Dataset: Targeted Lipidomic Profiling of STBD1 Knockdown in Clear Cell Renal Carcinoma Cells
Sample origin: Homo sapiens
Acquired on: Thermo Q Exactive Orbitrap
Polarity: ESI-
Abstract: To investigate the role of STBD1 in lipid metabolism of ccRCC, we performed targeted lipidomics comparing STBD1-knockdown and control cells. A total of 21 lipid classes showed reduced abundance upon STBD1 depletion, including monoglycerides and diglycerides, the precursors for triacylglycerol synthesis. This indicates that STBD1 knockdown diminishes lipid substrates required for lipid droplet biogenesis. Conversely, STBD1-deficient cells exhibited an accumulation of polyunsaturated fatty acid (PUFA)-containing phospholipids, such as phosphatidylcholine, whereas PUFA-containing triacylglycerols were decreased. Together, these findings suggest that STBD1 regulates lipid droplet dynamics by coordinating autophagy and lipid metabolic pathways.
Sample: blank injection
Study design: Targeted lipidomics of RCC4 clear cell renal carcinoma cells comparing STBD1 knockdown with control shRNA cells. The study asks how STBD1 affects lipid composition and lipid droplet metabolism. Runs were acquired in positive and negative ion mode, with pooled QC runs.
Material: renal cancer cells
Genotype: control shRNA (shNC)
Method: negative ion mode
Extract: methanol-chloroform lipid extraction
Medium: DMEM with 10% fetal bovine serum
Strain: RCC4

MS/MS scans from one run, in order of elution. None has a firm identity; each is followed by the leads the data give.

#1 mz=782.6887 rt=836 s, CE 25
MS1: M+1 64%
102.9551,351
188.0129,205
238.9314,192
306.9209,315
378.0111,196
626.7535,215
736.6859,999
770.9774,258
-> The ion is C47H92NO7-. Much of the strong signal is not assigned to this ion.

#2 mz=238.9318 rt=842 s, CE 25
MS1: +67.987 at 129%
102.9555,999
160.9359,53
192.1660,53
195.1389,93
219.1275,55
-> Reads as inorganic or metal-containing ion. Confidence 0.65.

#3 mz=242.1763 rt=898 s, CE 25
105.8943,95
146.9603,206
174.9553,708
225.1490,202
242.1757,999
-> Best ion formula, uncertain: C13H24NO3-. This spectrum alone may not be enough to confirm it.

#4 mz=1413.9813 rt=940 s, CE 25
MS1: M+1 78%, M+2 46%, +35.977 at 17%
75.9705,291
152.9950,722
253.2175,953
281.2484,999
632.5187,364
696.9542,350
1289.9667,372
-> Tentatively the lipid CL 69:4 (C78H144O17P2, [M-H]-). Confidence 0.61.
Annotated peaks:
  152.9950 = C3H6O5P-
  253.2175 = C16H29O2-
  281.2484 = C18H33O2-
  1289.9667 = C72H139O14P2-

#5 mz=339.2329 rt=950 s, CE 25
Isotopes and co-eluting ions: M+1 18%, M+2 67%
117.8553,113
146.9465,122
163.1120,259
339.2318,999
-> Likely formula C23H32O2 ([M-H]-, ion C23H31O2-). Likely class: Benzene and substituted derivatives. Confidence 0.76.
Annotated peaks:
  163.1120 = C11H15O-
  339.2318 = precursor
Possible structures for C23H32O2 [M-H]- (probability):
  38% 2,2`-Methylenebis(6-tert-butyl-p-cresol), Cc1cc(Cc2cc(C)cc(C(C)(C)C)c2O)c(O)c(C(C)(C)C)c1
  4% Cc1ccc(Cc2ccc(C)c(C(C)(C)C)c2O)c(O)c1C(C)(C)C
  58% other

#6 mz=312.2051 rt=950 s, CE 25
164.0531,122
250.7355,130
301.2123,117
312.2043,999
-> Best ion formula, uncertain: C21H27O2-. The selected precursor is its M+1 isotope peak.

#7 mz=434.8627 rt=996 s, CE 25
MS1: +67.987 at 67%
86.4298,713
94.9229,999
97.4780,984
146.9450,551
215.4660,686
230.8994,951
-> Reads as inorganic or metal-containing ion. This scan alone may not settle the call. Confidence 0.78.

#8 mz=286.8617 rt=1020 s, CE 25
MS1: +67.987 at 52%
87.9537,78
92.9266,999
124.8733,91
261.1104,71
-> Reads as inorganic or metal-containing ion. Confidence 0.65.
